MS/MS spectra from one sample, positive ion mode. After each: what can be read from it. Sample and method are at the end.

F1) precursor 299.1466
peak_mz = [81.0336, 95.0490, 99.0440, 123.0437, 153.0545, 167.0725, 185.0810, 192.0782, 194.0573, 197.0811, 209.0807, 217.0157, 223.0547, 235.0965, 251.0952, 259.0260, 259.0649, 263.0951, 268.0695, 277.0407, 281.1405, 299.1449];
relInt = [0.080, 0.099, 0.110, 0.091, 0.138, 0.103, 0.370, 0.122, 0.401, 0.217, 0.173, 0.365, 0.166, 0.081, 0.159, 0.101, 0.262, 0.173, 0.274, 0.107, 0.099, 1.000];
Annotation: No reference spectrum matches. No confident formula. Retention 99 s.

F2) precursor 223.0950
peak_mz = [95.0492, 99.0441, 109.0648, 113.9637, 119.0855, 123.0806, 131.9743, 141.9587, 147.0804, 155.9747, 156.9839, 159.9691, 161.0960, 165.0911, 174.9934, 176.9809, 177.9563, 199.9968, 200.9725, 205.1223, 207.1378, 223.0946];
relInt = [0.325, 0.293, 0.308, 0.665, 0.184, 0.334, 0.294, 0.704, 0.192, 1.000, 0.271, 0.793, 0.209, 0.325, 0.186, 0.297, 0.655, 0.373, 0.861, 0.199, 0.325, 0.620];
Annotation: Ion formula probably C10H16NaO4+. Much of the strong signal is not assigned to this ion. Retention 101 s.

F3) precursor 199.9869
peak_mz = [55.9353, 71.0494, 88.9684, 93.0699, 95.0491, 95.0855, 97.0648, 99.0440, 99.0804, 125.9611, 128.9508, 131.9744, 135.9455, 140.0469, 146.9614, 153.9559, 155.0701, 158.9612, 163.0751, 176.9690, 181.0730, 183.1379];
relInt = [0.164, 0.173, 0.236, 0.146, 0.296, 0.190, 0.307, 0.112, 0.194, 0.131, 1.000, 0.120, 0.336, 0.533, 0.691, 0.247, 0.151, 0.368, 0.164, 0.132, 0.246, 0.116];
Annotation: Reads as iron adduct ion (FeC5H8N2O3+). Confidence 0.94. Retention 106 s.

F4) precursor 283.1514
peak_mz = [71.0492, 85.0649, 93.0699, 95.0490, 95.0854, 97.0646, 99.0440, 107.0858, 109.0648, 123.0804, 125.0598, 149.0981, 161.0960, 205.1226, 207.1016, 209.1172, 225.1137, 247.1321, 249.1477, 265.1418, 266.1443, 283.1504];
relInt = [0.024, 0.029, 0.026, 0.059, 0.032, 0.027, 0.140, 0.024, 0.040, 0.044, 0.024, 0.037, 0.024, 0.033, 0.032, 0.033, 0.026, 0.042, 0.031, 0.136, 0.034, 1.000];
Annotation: Ion C13H24NaO5+, likely [M+Na]+ of C13H24O5; structure open. This scan alone may not settle the call. Confidence 0.72. Retention 109 s.
Peaks:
  283.1504 C13H24NaO5+ (precursor)
  265.1418 C13H22NaO4+
  209.1172 C12H17O3+
  205.1226 C13H17O2+
  161.0960 C11H13O+
  125.0598 C7H9O2+
  109.0648 C7H9O+
  107.0858 C8H11+
  99.0440 C5H7O2+
  97.0646 C6H9O+
  95.0854 C7H11+
  95.0490 C6H7O+
  93.0699 C7H9+
  85.0649 C5H9O+
  71.0492 C4H7O+

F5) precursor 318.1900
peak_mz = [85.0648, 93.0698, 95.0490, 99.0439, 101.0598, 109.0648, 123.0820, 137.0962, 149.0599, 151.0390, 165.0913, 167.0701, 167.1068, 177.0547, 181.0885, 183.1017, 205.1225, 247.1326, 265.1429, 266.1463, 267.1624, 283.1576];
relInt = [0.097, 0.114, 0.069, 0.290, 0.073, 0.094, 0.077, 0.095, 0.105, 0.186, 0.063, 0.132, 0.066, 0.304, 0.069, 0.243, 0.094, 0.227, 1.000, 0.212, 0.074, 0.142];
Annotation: Reads as calcium adduct ion (CaC15H34O2S+). Confidence 0.53. Retention 109 s.

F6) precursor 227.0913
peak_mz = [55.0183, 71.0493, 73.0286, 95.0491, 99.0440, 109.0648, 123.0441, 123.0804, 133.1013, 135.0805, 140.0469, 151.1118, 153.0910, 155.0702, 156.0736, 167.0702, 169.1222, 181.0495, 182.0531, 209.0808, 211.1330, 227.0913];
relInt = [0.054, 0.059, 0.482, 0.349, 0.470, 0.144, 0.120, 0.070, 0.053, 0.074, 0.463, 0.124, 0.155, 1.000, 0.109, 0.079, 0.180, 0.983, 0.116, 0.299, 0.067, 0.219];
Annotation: [M+H]+ of C11H14O5; a weak lead is COc1cc(C(=O)CCO)cc(OC)c1O or something close to it. Likely class: Organooxygen compounds. Confidence 0.50. Retention 110 s.
Peaks:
  227.0913 C11H15O5+ (precursor)
  209.0808 C11H13O4+
  181.0495 C9H9O4+
  167.0702 C9H11O3+
  155.0702 C8H11O3+
  153.0910 C9H13O2+
  140.0469 C7H8O3+•
  135.0805 C9H11O+
  123.0441 C7H7O2+
  109.0648 C7H9O+
  99.0440 C5H7O2+
  95.0491 C6H7O+
  73.0286 C3H5O2+
  71.0493 C4H7O+
  55.0183 C3H3O+
Possible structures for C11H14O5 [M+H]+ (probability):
  26% COc1cc(C(=O)CCO)cc(OC)c1O
  3% COc1cc(C(=O)CCO)cc(CO)c1O
  71% none of these

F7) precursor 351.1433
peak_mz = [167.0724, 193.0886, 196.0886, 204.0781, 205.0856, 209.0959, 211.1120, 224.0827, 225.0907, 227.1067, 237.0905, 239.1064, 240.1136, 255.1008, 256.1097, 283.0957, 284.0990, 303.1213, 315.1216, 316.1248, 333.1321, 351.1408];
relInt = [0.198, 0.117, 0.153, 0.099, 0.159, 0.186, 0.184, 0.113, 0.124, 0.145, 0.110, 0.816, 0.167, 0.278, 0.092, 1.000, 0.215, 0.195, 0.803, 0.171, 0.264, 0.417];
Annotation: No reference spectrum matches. No confident formula. Precursor loses H2O to 333.1321, 2 H2O to 315.1216, C6H10O4 to 205.0856. Retention 110 s.

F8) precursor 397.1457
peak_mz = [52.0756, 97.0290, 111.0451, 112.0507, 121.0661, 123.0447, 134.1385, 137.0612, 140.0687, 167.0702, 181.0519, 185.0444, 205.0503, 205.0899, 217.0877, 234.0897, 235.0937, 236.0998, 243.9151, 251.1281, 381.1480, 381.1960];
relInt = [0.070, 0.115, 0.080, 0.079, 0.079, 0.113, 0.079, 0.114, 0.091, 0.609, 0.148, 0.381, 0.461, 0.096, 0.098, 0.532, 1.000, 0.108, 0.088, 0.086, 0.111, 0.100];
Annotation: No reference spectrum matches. No confident formula. Precursor loses C6H10O5 to 235.0937. Low-mass fragments fit 123.0447 C7H7O2+, 111.0451 C6H7O2+, 97.0290 C5H5O2+. Retention 110 s.

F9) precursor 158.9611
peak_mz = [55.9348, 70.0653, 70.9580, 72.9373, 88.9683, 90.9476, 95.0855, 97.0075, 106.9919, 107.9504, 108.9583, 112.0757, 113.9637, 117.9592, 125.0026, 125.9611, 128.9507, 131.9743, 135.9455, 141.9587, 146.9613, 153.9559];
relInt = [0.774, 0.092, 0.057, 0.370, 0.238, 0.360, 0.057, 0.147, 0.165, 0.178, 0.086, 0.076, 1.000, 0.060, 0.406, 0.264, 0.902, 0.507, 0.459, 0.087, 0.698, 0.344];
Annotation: Reads as inorganic or metal-containing ion. Confidence 0.80. Retention 110 s.

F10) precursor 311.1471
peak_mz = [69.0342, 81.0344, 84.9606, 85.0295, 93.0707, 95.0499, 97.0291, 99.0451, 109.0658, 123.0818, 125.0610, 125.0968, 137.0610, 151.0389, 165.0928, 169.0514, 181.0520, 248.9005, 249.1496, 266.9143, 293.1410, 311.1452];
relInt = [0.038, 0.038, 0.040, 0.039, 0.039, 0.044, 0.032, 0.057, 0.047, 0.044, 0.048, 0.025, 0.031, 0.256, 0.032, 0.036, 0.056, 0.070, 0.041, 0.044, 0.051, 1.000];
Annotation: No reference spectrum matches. No confident formula. Low-mass fragments fit 109.0658 C7H9O+, 99.0451 C5H7O2+, 97.0291 C5H5O2+, 95.0499 C6H7O+, 93.0707 C7H9+, 85.0295 C4H5O2+, 81.0344 C5H5O+, 69.0342 C4H5O+. Retention 111 s.

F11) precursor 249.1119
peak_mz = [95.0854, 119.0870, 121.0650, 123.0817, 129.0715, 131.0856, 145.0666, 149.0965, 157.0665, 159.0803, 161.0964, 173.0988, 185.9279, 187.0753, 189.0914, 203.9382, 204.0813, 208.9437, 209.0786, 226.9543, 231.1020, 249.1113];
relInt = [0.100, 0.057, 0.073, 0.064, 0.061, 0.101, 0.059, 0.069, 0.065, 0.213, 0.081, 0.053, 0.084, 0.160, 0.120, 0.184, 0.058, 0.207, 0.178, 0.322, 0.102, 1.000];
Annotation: Ion formula C14H17O4+; adduct and structure open. Retention 114 s.

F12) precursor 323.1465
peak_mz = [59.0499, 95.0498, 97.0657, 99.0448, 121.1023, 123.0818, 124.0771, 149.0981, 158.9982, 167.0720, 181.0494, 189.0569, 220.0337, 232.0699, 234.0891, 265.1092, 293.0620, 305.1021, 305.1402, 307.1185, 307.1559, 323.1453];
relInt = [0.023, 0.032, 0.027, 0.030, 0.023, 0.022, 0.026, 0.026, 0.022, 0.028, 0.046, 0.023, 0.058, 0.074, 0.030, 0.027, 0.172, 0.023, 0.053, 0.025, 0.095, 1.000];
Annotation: Ion formula probably C15H24NaO6+. This scan alone may not settle the call. Retention 119 s.

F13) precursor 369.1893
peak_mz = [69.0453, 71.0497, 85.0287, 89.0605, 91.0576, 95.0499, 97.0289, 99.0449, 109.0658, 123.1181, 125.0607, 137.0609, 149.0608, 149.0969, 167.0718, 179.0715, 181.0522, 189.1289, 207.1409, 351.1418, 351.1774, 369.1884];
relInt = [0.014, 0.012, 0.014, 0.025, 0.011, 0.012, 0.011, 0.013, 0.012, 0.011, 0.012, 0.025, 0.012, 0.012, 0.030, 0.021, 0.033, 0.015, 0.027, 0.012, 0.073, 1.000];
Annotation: Ion formula probably C17H30NaO7+. This spectrum alone may not be enough to confirm it. Confidence 0.61. Retention 119 s.
Peaks:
  369.1884 C17H30NaO7+ (precursor)
  351.1774 C17H28NaO6+
  179.0715 C10H11O3+
  149.0969 C10H13O+
  149.0608 C9H9O2+
  137.0609 C8H9O2+
  125.0607 C7H9O2+
  109.0658 C7H9O+
  99.0449 C5H7O2+
  97.0289 C5H5O2+
  95.0499 C6H7O+
  89.0605 C4H9O2+
  85.0287 C4H5O2+
  71.0497 C4H7O+

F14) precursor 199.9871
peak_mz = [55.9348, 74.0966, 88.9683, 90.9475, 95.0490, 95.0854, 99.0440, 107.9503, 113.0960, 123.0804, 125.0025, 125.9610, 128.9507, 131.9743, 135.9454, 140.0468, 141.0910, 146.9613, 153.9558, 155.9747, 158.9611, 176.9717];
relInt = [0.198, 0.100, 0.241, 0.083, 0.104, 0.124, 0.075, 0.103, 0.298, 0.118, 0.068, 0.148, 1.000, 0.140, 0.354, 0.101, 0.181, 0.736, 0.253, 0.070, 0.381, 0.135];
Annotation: Reads as inorganic or metal-containing ion. Confidence 0.80. Retention 119 s.

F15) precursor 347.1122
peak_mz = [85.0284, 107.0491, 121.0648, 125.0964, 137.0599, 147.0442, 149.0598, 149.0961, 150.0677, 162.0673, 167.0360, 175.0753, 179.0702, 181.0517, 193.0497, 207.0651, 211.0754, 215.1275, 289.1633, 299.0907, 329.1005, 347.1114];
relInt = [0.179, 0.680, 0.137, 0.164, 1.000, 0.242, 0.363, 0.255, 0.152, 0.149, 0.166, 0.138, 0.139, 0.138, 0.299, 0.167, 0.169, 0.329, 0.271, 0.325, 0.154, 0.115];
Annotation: Ion C18H19O7+, likely [M+H]+ of C18H18O7; structure open. Confidence 0.84. Retention 122 s.
Peaks:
  347.1114 C18H19O7+ (precursor)
  329.1005 C18H17O6+
  299.0907 C17H15O5+
  211.0754 C14H11O2+
  207.0651 C11H11O4+
  193.0497 C10H9O4+
  179.0702 C10H11O3+
  175.0753 C11H11O2+
  162.0673 C10H10O2+•
  150.0677 C9H10O2+•
  149.0961 C10H13O+
  149.0598 C9H9O2+
  147.0442 C9H7O2+
  137.0599 C8H9O2+
  121.0648 C8H9O+
  107.0491 C7H7O+
  85.0284 C4H5O2+

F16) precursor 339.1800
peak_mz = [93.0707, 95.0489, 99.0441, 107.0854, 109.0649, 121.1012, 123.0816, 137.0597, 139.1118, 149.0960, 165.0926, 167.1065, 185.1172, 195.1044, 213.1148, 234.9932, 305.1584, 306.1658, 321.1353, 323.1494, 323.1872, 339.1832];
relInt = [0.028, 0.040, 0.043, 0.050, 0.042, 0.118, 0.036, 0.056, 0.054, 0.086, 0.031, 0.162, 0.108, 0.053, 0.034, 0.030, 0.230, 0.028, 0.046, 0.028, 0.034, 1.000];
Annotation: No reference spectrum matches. No confident formula. Low-mass fragments fit 107.0854 C8H11+, 93.0707 C7H9+. Retention 125 s.

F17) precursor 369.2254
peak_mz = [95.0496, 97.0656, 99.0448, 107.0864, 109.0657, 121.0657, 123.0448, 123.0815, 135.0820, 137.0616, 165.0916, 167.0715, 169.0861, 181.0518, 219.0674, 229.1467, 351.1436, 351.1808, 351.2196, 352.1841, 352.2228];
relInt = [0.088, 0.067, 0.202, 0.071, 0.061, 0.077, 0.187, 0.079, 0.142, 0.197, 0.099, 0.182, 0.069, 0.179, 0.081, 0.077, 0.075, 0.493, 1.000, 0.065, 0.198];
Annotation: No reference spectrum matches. No confident formula. Low-mass fragments fit 123.0448 C7H7O2+, 121.0657 C8H9O+, 109.0657 C7H9O+, 107.0864 C8H11+, 99.0448 C5H7O2+, 97.0656 C6H9O+, 95.0496 C6H7O+. Retention 127 s.

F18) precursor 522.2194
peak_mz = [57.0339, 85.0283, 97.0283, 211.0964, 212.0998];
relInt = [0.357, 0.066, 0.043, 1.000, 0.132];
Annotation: Ion formula probably C22H36NO13+. Confidence 0.53. Retention 128 s.
Peaks:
  211.0964 C11H15O4+
  97.0283 C5H5O2+
  85.0283 C4H5O2+
  57.0339 C3H5O+

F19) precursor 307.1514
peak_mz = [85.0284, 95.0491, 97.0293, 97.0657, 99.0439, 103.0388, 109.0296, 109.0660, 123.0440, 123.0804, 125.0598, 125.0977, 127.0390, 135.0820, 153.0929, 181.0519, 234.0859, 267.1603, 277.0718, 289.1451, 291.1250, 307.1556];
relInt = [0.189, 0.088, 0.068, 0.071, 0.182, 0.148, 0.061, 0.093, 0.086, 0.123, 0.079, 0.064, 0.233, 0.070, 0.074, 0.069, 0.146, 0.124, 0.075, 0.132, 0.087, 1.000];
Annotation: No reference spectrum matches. No confident formula. Low-mass fragments fit 109.0296 C6H5O2+, 103.0388 C4H7O3+, 97.0657 C6H9O+, 97.0293 C5H5O2+, 85.0284 C4H5O2+. Retention 128 s.

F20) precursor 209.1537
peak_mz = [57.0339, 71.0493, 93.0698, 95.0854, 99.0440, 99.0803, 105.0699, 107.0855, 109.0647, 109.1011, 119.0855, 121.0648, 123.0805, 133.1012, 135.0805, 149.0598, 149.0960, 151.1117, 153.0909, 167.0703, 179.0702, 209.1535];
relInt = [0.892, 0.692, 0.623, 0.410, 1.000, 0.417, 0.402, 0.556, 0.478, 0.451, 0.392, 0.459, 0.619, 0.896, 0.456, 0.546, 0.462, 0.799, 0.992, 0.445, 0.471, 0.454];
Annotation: Ion C13H21O2+, likely [M+H]+ of C13H20O2; structure open. Confidence 0.78. Retention 129 s.
Peaks:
  209.1535 C13H21O2+ (precursor)
  153.0909 C9H13O2+
  151.1117 C10H15O+
  149.0960 C10H13O+
  135.0805 C9H11O+
  133.1012 C10H13+
  121.0648 C8H9O+
  119.0855 C9H11+
  109.1011 C8H13+
  109.0647 C7H9O+
  107.0855 C8H11+
  105.0699 C8H9+
  99.0803 C6H11O+
  99.0440 C5H7O2+
  95.0854 C7H11+
  93.0698 C7H9+
  71.0493 C4H7O+
  57.0339 C3H5O+

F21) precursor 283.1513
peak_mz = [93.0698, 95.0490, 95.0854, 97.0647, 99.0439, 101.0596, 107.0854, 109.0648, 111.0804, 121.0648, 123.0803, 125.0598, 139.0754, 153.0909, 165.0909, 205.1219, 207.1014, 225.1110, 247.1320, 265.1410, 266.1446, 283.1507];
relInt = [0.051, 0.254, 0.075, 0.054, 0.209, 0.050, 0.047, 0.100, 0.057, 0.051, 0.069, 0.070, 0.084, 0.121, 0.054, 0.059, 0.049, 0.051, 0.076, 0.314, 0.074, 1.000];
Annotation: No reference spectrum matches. Candidate ion formulas, none certain: C13H24NaO5+ (95% of fragment height). Precursor loses H2O to 265.1410. Low-mass fragments fit 107.0854 C8H11+, 95.0854 C7H11+, 93.0698 C7H9+. Retention 131 s.

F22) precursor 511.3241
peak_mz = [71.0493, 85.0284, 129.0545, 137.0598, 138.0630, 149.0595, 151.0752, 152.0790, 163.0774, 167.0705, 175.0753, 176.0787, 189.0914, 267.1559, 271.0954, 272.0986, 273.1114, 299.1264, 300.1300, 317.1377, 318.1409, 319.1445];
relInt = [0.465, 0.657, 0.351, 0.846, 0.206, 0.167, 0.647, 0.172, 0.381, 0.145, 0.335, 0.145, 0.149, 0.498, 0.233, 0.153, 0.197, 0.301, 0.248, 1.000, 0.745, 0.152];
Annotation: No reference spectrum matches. No confident formula. Low-mass fragments fit 85.0284 C4H5O2+. Retention 133 s.

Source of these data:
Organism or sample type: Homo sapiens
MS platform: Q Exactive
Preparation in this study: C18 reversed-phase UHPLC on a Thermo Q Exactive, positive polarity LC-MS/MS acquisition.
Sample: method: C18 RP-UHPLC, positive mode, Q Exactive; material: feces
Study: ONR HumanStudy
